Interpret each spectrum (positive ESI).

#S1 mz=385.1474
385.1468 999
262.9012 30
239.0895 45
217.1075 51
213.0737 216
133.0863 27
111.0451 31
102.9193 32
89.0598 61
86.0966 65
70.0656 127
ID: Losses from the precursor: C6H10O4 to 239.0895. Small ions: 133.0863 C6H13O3+, 89.0598 C4H9O2+, 86.0966 C5H12N+, 70.0656 C4H8N+. No formula scored well. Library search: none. Elutes at 3.5 min.

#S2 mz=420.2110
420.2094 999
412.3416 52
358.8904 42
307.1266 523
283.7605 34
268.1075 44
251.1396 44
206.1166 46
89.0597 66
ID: Best ion formula, uncertain: C19H31N3NaO6+. Confidence 0.51. Elutes at 3.9 min.
Peaks:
- 89.0597 C4H9O2+
- 251.1396 C13H19N2O3+ (loss of C6H12NNaO3)
- 307.1266 C13H20N2NaO5+ (loss of C6H11NO)
- 420.2094 precursor

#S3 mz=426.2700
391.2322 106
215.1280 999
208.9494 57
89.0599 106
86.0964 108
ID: Likely formula C19H36O9 ([M+NH4]+, ion C19H40NO9+). This scan alone may not settle the call. Confidence 0.81. Elutes at 3.9 min.
Chance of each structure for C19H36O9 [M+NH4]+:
- O=C(O)CCCCCCCC(=O)OCCOCCOCCOCCOCCO (in silico) 0.13
- something else 0.87
Peaks:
- 89.0599 C4H9O2+
- 215.1280 C11H19O4+
- 391.2322 C19H35O8+ (loss of H2O + NH3)

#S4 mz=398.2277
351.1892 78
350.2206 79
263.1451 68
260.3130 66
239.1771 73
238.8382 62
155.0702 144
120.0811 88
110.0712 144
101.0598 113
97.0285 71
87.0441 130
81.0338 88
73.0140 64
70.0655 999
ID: Small ions: 155.0702 C8H11O3+, 120.0811 C8H10N+, 110.0712 C5H8N3+, 101.0598 C5H9O2+, 97.0285 C5H5O2+, 87.0441 C4H7O2+, 81.0338 C5H5O+, 70.0655 C4H8N+. No formula scored well. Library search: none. Elutes at 3.9 min.

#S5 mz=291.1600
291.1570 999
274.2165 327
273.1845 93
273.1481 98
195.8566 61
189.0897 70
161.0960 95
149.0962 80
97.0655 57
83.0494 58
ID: Small ions: 149.0962 C10H13O+, 97.0655 C6H9O+, 83.0494 C5H7O+. No formula scored well. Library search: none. Elutes at 4.0 min.

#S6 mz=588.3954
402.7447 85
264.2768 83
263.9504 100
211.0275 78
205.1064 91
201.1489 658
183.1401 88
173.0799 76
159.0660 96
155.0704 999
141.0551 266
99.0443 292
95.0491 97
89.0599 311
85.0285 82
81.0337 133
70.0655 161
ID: Best ion formula, uncertain: C27H58NO12+. Confidence 0.61. Elutes at 4.2 min.
Peaks:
- 70.0655 C4H8N+
- 81.0337 C5H5O+
- 85.0285 C4H5O2+
- 89.0599 C4H9O2+
- 95.0491 C6H7O+
- 99.0443 C5H7O2+
- 141.0551 C7H9O3+
- 155.0704 C8H11O3+
- 159.0660 C7H11O4+
- 201.1489 C11H21O3+
- 205.1064 C9H17O5+

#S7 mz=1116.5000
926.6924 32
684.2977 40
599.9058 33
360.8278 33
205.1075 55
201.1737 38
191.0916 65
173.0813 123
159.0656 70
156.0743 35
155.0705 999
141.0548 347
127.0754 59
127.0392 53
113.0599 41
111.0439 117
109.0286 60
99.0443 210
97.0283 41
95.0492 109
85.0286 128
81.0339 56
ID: Small ions: 159.0656 C7H11O4+, 155.0705 C8H11O3+, 141.0548 C7H9O3+, 127.0754 C7H11O2+, 127.0392 C6H7O3+, 111.0439 C6H7O2+, 109.0286 C6H5O2+, 99.0443 C5H7O2+, 95.0492 C6H7O+, 85.0286 C4H5O2+, 81.0339 C5H5O+. No formula scored well. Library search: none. Elutes at 4.4 min.

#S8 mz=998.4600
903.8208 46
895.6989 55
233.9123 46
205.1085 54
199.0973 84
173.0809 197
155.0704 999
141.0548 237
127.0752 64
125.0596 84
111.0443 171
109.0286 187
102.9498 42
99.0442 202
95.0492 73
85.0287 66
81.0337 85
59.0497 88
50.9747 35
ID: Small ions: 155.0704 C8H11O3+, 141.0548 C7H9O3+, 125.0596 C7H9O2+, 111.0443 C6H7O2+, 109.0286 C6H5O2+, 99.0442 C5H7O2+, 95.0492 C6H7O+, 85.0287 C4H5O2+, 81.0337 C5H5O+, 59.0497 C3H7O+. No formula scored well. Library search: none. Elutes at 4.5 min.

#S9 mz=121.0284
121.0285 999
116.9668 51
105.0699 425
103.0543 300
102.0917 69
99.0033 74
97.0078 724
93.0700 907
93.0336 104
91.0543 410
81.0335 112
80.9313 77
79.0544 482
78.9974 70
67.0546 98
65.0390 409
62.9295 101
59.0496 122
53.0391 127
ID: Best ion formula, uncertain: C7H5O2+. Elutes at 4.5 min.

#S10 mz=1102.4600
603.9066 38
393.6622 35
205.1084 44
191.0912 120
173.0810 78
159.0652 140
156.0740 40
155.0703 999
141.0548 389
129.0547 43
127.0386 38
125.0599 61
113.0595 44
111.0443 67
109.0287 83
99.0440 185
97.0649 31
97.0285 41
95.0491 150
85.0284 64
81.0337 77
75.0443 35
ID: Small ions: 155.0703 C8H11O3+, 141.0548 C7H9O3+, 125.0599 C7H9O2+, 111.0443 C6H7O2+, 109.0287 C6H5O2+, 99.0440 C5H7O2+, 95.0491 C6H7O+, 85.0284 C4H5O2+, 81.0337 C5H5O+. No formula scored well. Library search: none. Elutes at 4.5 min.

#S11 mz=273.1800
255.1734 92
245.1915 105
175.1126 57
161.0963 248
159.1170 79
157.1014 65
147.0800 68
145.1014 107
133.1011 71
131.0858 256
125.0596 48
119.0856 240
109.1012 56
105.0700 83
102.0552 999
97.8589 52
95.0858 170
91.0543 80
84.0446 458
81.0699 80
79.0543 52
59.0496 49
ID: Small ions: 109.1012 C8H13+, 102.0552 C4H8NO2+, 95.0858 C7H11+, 84.0446 C4H6NO+, 81.0699 C6H9+, 79.0543 C6H7+. Ranked ion formulas (unconfirmed): C13H25N2O4+, score 0.15. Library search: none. Elutes at 4.5 min.

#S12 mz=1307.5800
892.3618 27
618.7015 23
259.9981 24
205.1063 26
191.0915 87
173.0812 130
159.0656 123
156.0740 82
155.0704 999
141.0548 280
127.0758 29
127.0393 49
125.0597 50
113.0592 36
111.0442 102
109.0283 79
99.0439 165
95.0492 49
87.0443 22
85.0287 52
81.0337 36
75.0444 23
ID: Small ions: 173.0812 C8H13O4+, 159.0656 C7H11O4+, 155.0704 C8H11O3+, 141.0548 C7H9O3+, 125.0597 C7H9O2+, 111.0442 C6H7O2+, 109.0283 C6H5O2+, 99.0439 C5H7O2+, 85.0287 C4H5O2+. No formula scored well. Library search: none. Elutes at 4.6 min.

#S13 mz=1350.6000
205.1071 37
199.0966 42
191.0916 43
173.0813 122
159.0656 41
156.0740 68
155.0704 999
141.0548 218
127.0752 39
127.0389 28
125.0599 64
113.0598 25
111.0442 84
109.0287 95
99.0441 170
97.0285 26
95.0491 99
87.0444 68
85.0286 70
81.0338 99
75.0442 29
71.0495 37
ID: Small ions: 155.0704 C8H11O3+, 141.0548 C7H9O3+, 125.0599 C7H9O2+, 111.0442 C6H7O2+, 109.0287 C6H5O2+, 99.0441 C5H7O2+, 95.0491 C6H7O+, 87.0444 C4H7O2+, 85.0286 C4H5O2+, 81.0338 C5H5O+. No formula scored well. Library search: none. Elutes at 4.7 min.

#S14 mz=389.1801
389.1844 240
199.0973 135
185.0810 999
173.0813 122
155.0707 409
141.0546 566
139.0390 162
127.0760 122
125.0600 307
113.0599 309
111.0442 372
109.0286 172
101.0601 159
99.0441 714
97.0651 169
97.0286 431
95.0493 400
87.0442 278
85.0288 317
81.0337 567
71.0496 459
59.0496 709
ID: Ranked ion formulas (unconfirmed): C18H29O9+, score 0.82. The first would be C18H28O9 as [M+H]+. Under C18H29O9+: fragment formulas: 199.0973 C10H15O4+, 185.0810 C9H13O4+, 173.0813 C8H13O4+, 155.0707 C8H11O3+, 141.0546 C7H9O3+, 139.0390 C7H7O3+, 127.0760 C7H11O2+, 125.0600 C7H9O2+, 113.0599 C6H9O2+, 111.0442 C6H7O2+, 109.0286 C6H5O2+, 101.0601 C5H9O2+, 99.0441 C5H7O2+, 97.0651 C6H9O+, 97.0286 C5H5O2+, 95.0493 C6H7O+, 87.0442 C4H7O2+, 85.0288 C4H5O2+, 81.0337 C5H5O+, 71.0496 C4H7O+, 59.0496 C3H7O+. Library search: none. Elutes at 5.1 min.

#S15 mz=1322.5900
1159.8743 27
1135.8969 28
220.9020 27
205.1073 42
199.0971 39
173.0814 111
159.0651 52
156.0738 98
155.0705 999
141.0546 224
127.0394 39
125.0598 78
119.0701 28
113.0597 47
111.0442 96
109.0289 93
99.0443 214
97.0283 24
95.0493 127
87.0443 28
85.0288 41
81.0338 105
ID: Small ions: 155.0705 C8H11O3+, 141.0546 C7H9O3+, 125.0598 C7H9O2+, 111.0442 C6H7O2+, 109.0289 C6H5O2+, 99.0443 C5H7O2+, 95.0493 C6H7O+, 81.0338 C5H5O+. No formula scored well. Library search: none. Elutes at 5.3 min.

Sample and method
Organism or sample type: Homo sapiens
Instrument: Q Exactive
Study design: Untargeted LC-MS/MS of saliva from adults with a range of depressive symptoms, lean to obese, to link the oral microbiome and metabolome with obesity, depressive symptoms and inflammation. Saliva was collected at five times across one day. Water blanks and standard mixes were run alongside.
Time: waking
Extract: 80% methanol
Material: saliva
Title: SEED - Saliva Dataset
MassIVE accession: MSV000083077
